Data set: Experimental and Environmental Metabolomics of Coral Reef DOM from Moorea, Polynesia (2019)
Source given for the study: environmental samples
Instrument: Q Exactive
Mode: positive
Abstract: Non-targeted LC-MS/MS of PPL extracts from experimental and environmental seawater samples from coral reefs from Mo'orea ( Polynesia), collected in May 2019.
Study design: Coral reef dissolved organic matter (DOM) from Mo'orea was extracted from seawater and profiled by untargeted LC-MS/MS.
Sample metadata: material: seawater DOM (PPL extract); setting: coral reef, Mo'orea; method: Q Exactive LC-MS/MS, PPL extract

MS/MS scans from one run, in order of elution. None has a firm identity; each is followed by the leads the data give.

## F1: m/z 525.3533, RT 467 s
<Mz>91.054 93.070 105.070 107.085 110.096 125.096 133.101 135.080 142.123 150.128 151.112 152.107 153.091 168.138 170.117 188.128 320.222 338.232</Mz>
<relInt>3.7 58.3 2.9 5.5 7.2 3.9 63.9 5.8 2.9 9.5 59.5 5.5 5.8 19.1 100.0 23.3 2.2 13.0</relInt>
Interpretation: Tentative composition C28H49N2O7+. (p = 0.60).
Peaks:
- 93.070: C7H9+
- 107.085: C8H11+
- 110.096: C7H12N+
- 133.101: C10H13+
- 135.080: C9H11O+
- 150.128: C10H16N+
- 151.112: C10H15O+
- 152.107: C9H14NO+
- 153.091: C9H13O2+
- 168.138: C10H18NO+
- 170.117: C9H16NO2+
- 188.128: C9H18NO3+
- 338.232: C19H32NO4+ (C9H17NO3 lost)

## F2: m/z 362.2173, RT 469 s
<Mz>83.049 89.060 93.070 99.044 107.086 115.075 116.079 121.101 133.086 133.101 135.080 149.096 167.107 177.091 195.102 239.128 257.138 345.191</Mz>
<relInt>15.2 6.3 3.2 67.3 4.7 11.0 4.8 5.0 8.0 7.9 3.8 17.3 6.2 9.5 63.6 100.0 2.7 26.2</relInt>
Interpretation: Tentative composition C17H32NO7+. Another ion of the same compound would help confirm this. (p = 0.86).
Peaks:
- 83.049: C5H7O+
- 89.060: C4H9O2+
- 99.044: C5H7O2+
- 107.086: C8H11+
- 115.075: C6H11O2+
- 121.101: C9H13+
- 133.086: C6H13O3+
- 133.101: C10H13+
- 149.096: C10H13O+
- 167.107: C10H15O2+ (C7H17NO5 lost)
- 177.091: C11H13O2+ (C6H19NO5 lost)
- 195.102: C11H15O3+ (C6H17NO4 lost)
- 345.191: C17H29O7+ (NH3 lost)

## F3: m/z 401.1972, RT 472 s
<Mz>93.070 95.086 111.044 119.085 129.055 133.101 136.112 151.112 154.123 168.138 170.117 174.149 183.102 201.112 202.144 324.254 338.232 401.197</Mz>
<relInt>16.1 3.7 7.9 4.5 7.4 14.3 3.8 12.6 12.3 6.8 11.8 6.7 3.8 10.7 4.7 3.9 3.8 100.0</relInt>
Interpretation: C18H34NaO6S+; most likely C18H34O6S as [M+Na]+. No structure assigned. Another ion of the same compound would help confirm this. (p = 0.83).
Peaks:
- 93.070: C7H9+
- 95.086: C7H11+
- 111.044: C6H7O2+
- 119.085: C9H11+
- 129.055: C6H9O3+
- 133.101: C10H13+
- 151.112: C10H15O+
- 183.102: C10H15O3+
- 201.112: C10H17O4+
- 401.197: C18H34NaO6S+ (precursor)

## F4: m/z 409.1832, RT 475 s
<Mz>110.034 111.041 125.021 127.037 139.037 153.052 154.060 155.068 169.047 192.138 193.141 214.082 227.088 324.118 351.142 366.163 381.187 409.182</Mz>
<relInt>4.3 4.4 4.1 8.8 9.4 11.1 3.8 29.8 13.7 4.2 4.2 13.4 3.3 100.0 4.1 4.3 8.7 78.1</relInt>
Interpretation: Tentative composition C19H30NaO8+. (p = 0.80).
Peaks:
- 111.041: C4H8NaO2+
- 125.021: C4H6NaO3+
- 127.037: C4H8NaO3+
- 139.037: C5H8NaO3+
- 153.052: C6H10NaO3+
- 155.068: C6H12NaO3+
- 169.047: C6H10NaO4+
- 324.118: C14H21NaO7+•
- 351.142: C16H24NaO7+ (C3H6O lost)
- 381.187: C18H30NaO7+ (CO lost)
- 409.182: C19H30NaO8+ (precursor)

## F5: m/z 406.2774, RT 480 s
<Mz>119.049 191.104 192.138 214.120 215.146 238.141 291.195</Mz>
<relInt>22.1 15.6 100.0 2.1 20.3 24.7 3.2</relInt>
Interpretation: Ranked ion formulas (unconfirmed): C24H40NO2S+ (score 0.66, explains 64%). Top candidate: [M+H]+ of C24H39NO2S. Under C24H40NO2S+: main product ions: 215.146 C12H23OS+, 192.138 C12H18NO+, 119.049 C8H7O+.

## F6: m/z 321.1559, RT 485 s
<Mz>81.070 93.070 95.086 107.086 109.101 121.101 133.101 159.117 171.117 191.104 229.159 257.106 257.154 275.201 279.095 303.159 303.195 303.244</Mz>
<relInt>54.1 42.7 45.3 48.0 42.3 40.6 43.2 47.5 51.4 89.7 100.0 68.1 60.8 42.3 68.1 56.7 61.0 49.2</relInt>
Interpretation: Fragments with one fitting formula: 171.117 C13H15+, 159.117 C12H15+, 133.101 C10H13+, 121.101 C9H13+, 109.101 C8H13+, 107.086 C8H11+, 95.086 C7H11+, 93.070 C7H9+, 81.070 C6H9+.

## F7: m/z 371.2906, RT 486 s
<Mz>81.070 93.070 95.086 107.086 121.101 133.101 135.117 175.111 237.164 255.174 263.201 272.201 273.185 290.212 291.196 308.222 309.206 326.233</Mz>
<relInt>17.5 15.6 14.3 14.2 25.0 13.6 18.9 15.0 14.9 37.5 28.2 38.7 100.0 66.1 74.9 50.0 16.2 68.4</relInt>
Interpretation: Composition C20H39N2O4+; not identified further. A better scan would help confirm this. (p = 0.94).
Peaks:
- 81.070: C6H9+
- 93.070: C7H9+
- 95.086: C7H11+
- 107.086: C8H11+
- 121.101: C9H13+
- 133.101: C10H13+
- 135.117: C10H15+
- 175.111: C12H15O+ (C8H24N2O3 lost)
- 263.201: C17H27O2+ (C3H12N2O2 lost)
- 272.201: C18H26NO+ (C2H13NO3 lost)
- 290.212: C18H28NO2+ (C2H11NO2 lost)
- 308.222: C18H30NO3+ (C2H9NO lost)
- 326.233: C18H32NO4+ (C2H7N lost)

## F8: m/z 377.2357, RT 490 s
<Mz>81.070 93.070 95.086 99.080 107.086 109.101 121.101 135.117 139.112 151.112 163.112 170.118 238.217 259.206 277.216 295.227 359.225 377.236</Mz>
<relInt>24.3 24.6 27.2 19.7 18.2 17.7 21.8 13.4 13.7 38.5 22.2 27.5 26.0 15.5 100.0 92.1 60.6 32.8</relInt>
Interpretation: Mass differences fit H2O to 359.225. Fragments with one fitting formula: 170.118 C9H16NO2+, 163.112 C11H15O+, 151.112 C10H15O+, 139.112 C9H15O+, 135.117 C10H15+, 121.101 C9H13+, 109.101 C8H13+, 107.086 C8H11+, 99.080 C6H11O+, 95.086 C7H11+, 93.070 C7H9+, 81.070 C6H9+.

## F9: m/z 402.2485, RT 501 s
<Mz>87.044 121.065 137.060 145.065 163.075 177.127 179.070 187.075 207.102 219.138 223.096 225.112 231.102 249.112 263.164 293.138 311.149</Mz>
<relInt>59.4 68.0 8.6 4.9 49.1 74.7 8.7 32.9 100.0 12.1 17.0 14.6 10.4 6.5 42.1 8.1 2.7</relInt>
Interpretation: C20H36NO7+; most likely C20H32O7 as [M+NH4]+. No structure assigned. (p = 0.76).
Peaks:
- 87.044: C4H7O2+
- 121.065: C8H9O+
- 137.060: C8H9O2+
- 145.065: C10H9O+
- 163.075: C10H11O2+
- 177.127: C12H17O+
- 179.070: C10H11O3+
- 187.075: C12H11O2+
- 207.102: C12H15O3+ (C8H21NO4 lost)
- 219.138: C14H19O2+ (C6H17NO5 lost)
- 225.112: C12H17O4+ (C8H19NO3 lost)

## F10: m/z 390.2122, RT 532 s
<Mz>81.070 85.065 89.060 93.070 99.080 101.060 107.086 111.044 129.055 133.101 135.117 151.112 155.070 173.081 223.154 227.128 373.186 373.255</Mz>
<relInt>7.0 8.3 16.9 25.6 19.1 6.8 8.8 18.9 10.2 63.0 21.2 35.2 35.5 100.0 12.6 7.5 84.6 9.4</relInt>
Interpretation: C18H32NO8+; most likely C18H28O8 as [M+NH4]+. No structure assigned. A better scan would help confirm this. (p = 0.92).
Peaks:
- 81.070: C6H9+
- 85.065: C5H9O+
- 89.060: C4H9O2+
- 93.070: C7H9+
- 99.080: C6H11O+
- 101.060: C5H9O2+
- 107.086: C8H11+
- 111.044: C6H7O2+
- 129.055: C6H9O3+
- 133.101: C10H13+
- 135.117: C10H15+
- 151.112: C10H15O+
- 155.070: C8H11O3+
- 173.081: C8H13O4+
- 223.154: C10H23O5+ (C8H9NO3 lost)
- 227.128: C12H19O4+ (C6H13NO4 lost)
- 373.186: C18H29O8+ (NH3 lost)
Candidates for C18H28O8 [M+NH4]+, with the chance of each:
- O=C1CCCCC(=O)OCCOC(=O)CCCCC(=O)OCCCCO1 (in silico): 10%
- other: 90%

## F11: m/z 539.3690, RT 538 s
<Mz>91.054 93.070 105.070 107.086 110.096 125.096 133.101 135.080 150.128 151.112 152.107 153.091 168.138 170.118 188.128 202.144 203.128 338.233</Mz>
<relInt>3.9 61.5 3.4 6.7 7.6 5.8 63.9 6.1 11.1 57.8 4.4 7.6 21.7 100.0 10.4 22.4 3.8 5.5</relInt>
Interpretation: Tentative composition C29H51N2O7+. (p = 0.63).
Peaks:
- 93.070: C7H9+
- 107.086: C8H11+
- 110.096: C7H12N+
- 125.096: C8H13O+
- 133.101: C10H13+
- 135.080: C9H11O+
- 150.128: C10H16N+
- 151.112: C10H15O+
- 152.107: C9H14NO+
- 153.091: C9H13O2+
- 168.138: C10H18NO+
- 170.118: C9H16NO2+
- 188.128: C9H18NO3+
- 202.144: C10H20NO3+
- 338.233: C19H32NO4+

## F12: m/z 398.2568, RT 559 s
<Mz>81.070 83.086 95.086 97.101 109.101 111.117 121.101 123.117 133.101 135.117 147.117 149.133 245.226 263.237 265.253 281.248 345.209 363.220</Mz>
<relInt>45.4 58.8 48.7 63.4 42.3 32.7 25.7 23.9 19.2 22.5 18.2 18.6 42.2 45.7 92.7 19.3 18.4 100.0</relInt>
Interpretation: Tentative composition C18H40NO6S+. Another ion of the same compound would help confirm this. (p = 0.80).
Peaks:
- 81.070: C6H9+
- 83.086: C6H11+
- 95.086: C7H11+
- 97.101: C7H13+
- 109.101: C8H13+
- 111.117: C8H15+
- 121.101: C9H13+
- 123.117: C9H15+
- 133.101: C10H13+
- 135.117: C10H15+
- 147.117: C11H15+
- 149.133: C11H17+
- 345.209: C18H33O4S+ (2 H2O + NH3 lost)
- 363.220: C18H35O5S+ (H2O + NH3 lost)

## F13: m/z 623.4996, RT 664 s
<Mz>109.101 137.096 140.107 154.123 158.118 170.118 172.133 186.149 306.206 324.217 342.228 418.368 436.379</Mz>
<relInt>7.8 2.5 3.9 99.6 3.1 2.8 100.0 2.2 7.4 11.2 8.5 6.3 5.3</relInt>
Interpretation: C36H67N2O6+; most likely C36H66N2O6 as [M+H]+. No structure assigned. (p = 0.72).
Peaks:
- 109.101: C8H13+
- 154.123: C9H16NO+
- 172.133: C9H18NO2+
- 306.206: C18H28NO3+
- 324.217: C18H30NO4+
- 342.228: C18H32NO5+
- 418.368: C27H48NO2+
- 436.379: C27H50NO3+ (C9H17NO3 lost)
Candidates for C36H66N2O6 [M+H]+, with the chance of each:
- CCCCCCCCC=CCCCCCCCC(=O)NCCCCCCC(CNC(=O)C1OC(C)(C)OCC1(C)C)C(=O)O: 15%
- CCCCCCCCC=CCCCCCCCC(=O)NC(CC(C)C)CC(CNC(=O)C1OC(C)(C)OCC1(C)C)C(=O)O: 14%
- CCCCCCCCCCCCCCCCCC(=O)NOC(=O)CCCCCCCC(=O)NCC1(CC(=O)O)CCCCC1 (in silico): 8%
- other: 63%

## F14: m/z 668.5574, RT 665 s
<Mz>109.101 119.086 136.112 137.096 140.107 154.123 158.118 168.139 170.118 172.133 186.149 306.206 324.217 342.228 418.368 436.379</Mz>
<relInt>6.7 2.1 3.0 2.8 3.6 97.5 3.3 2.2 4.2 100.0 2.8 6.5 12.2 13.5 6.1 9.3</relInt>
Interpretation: Fragments with one fitting formula: 172.133 C9H18NO2+, 154.123 C9H16NO+, 109.101 C8H13+. Ranked ion formulas (unconfirmed): C38H74N3O6+ (score 0.31, explains 98%).

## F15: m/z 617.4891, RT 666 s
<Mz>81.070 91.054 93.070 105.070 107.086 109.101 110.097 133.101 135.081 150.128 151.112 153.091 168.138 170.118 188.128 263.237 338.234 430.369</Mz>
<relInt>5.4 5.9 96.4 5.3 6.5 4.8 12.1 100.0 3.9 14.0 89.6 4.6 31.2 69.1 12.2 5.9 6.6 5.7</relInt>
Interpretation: Tentative composition C37H65N2O5+. (p = 0.60).
Peaks:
- 81.070: C6H9+
- 91.054: C7H7+
- 93.070: C7H9+
- 105.070: C8H9+
- 107.086: C8H11+
- 109.101: C8H13+
- 110.097: C7H12N+
- 133.101: C10H13+
- 150.128: C10H16N+
- 151.112: C10H15O+
- 153.091: C9H13O2+
- 168.138: C10H18NO+
- 170.118: C9H16NO2+
- 188.128: C9H18NO3+
- 263.237: C18H31O+
- 338.234: C19H32NO4+
- 430.369: C28H48NO2+ (C9H17NO3 lost)

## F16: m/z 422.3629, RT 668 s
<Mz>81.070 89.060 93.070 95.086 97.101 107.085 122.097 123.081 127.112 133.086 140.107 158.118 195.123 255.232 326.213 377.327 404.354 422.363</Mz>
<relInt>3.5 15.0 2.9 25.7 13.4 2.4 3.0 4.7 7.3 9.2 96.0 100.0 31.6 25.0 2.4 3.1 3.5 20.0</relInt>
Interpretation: C26H48NO3+; most likely C26H47NO3 as [M+H]+. No structure assigned. (p = 0.78).
Peaks:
- 95.086: C7H11+
- 97.101: C7H13+
- 123.081: C8H11O+
- 127.112: C8H15O+
- 140.107: C8H14NO+
- 158.118: C8H16NO2+
- 255.232: C16H31O2+ (C10H17NO lost)
- 422.363: C26H48NO3+ (precursor)

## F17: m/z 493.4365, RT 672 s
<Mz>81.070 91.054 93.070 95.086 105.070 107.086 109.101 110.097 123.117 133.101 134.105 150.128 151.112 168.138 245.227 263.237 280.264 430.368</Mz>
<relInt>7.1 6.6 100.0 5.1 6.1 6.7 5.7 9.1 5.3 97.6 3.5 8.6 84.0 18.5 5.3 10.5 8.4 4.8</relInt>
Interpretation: Tentative composition C30H57N2O3+. Another ion of the same compound would help confirm this. (p = 0.88).
Peaks:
- 81.070: C6H9+
- 91.054: C7H7+
- 93.070: C7H9+
- 95.086: C7H11+
- 105.070: C8H9+
- 107.086: C8H11+
- 109.101: C8H13+
- 110.097: C7H12N+
- 123.117: C9H15+
- 133.101: C10H13+
- 150.128: C10H16N+
- 151.112: C10H15O+
- 168.138: C10H18NO+
- 245.227: C18H29+
- 263.237: C18H31O+
- 280.264: C18H34NO+
- 430.368: C28H48NO2+ (C2H9NO lost)

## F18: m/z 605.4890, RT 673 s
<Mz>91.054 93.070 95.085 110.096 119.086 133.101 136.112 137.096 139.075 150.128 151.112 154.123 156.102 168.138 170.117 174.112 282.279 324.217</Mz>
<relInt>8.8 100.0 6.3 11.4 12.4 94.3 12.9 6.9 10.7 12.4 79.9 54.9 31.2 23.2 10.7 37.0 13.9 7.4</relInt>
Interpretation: Tentative composition C36H65N2O5+. (p = 0.79).
Peaks:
- 91.054: C7H7+
- 93.070: C7H9+
- 95.085: C7H11+
- 110.096: C7H12N+
- 119.086: C9H11+
- 133.101: C10H13+
- 136.112: C9H14N+
- 137.096: C9H13O+
- 139.075: C8H11O2+
- 150.128: C10H16N+
- 151.112: C10H15O+
- 154.123: C9H16NO+
- 156.102: C8H14NO2+
- 168.138: C10H18NO+
- 170.117: C9H16NO2+
- 174.112: C8H16NO3+
- 282.279: C18H36NO+
- 324.217: C18H30NO4+

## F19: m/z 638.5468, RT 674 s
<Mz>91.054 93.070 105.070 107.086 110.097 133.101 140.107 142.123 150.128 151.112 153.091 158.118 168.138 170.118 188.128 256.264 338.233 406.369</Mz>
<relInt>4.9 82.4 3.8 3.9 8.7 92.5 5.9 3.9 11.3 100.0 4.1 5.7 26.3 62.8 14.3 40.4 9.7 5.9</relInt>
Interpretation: Tentative composition C37H72N3O5+. Another ion of the same compound would help confirm this. (p = 0.65).
Peaks:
- 91.054: C7H7+
- 93.070: C7H9+
- 110.097: C7H12N+
- 133.101: C10H13+
- 140.107: C8H14NO+
- 150.128: C10H16N+
- 151.112: C10H15O+
- 153.091: C9H13O2+
- 158.118: C8H16NO2+
- 168.138: C10H18NO+
- 170.118: C9H16NO2+
- 188.128: C9H18NO3+
- 256.264: C16H34NO+
- 338.233: C19H32NO4+
- 406.369: C26H48NO2+

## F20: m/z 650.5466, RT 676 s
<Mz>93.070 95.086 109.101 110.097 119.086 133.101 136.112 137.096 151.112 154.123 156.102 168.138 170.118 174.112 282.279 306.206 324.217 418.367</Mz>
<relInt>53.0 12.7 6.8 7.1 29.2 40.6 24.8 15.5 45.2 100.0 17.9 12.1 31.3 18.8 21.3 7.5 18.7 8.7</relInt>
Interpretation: Fragments with one fitting formula: 174.112 C8H16NO3+, 170.118 C9H16NO2+, 168.138 C10H18NO+, 156.102 C8H14NO2+, 154.123 C9H16NO+, 151.112 C10H15O+, 137.096 C9H13O+, 136.112 C9H14N+, 133.101 C10H13+, 119.086 C9H11+, 110.097 C7H12N+, 109.101 C8H13+, 95.086 C7H11+, 93.070 C7H9+. Ranked ion formulas (unconfirmed): C38H72N3O5+ (score 0.29, explains 100%).

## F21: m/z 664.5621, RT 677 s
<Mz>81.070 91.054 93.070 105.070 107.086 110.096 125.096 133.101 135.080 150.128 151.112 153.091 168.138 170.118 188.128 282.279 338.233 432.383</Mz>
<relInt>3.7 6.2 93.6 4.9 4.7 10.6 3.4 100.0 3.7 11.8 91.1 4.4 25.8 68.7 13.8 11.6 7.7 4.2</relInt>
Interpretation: Fragments with one fitting formula: 170.118 C9H16NO2+, 168.138 C10H18NO+, 151.112 C10H15O+, 150.128 C10H16N+, 133.101 C10H13+, 110.096 C7H12N+, 93.070 C7H9+, 91.054 C7H7+. Ranked ion formulas (unconfirmed): C39H74N3O5+ (score 0.34, explains 98%).

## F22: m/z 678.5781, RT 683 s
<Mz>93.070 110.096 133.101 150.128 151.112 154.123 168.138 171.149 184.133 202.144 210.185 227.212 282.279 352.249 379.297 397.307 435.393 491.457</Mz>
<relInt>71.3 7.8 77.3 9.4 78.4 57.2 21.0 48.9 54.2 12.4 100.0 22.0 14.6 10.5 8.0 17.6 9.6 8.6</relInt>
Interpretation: Fragments with one fitting formula: 171.149 C9H19N2O+, 168.138 C10H18NO+, 154.123 C9H16NO+, 151.112 C10H15O+, 150.128 C10H16N+, 133.101 C10H13+, 110.096 C7H12N+, 93.070 C7H9+. Ranked ion formulas (unconfirmed): C40H76N3O5+ (score 0.33, explains 97%).

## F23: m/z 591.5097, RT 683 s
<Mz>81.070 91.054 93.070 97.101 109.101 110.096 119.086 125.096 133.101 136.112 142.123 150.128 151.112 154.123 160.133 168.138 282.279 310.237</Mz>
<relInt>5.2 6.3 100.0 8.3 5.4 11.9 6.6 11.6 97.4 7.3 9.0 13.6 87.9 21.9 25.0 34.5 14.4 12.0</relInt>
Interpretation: Tentative composition C36H67N2O4+. (p = 0.63).
Peaks:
- 81.070: C6H9+
- 91.054: C7H7+
- 93.070: C7H9+
- 97.101: C7H13+
- 109.101: C8H13+
- 110.096: C7H12N+
- 119.086: C9H11+
- 125.096: C8H13O+
- 133.101: C10H13+
- 136.112: C9H14N+
- 142.123: C8H16NO+
- 150.128: C10H16N+
- 151.112: C10H15O+
- 154.123: C9H16NO+
- 160.133: C8H18NO2+
- 168.138: C10H18NO+
- 282.279: C18H36NO+
- 310.237: C18H32NO3+

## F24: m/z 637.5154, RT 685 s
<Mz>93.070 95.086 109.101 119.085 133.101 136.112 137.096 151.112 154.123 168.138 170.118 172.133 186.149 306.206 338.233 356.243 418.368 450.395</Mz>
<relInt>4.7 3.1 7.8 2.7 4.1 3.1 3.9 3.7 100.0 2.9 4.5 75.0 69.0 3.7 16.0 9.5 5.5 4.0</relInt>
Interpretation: Tentative composition C37H69N2O6+. (p = 0.52).
Peaks:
- 93.070: C7H9+
- 109.101: C8H13+
- 133.101: C10H13+
- 154.123: C9H16NO+
- 170.118: C9H16NO2+
- 172.133: C9H18NO2+
- 186.149: C10H20NO2+
- 338.233: C19H32NO4+
- 356.243: C19H34NO5+
- 418.368: C27H48NO2+

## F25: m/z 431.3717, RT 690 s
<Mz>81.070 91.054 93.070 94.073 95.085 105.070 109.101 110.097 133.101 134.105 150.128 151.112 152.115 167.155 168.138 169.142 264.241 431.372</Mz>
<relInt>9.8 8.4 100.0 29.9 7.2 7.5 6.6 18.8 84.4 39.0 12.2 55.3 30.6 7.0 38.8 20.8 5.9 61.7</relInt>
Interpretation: Composition C28H48NO2+; not identified further. The selected precursor is its M+1 isotope peak. (p = 0.92)
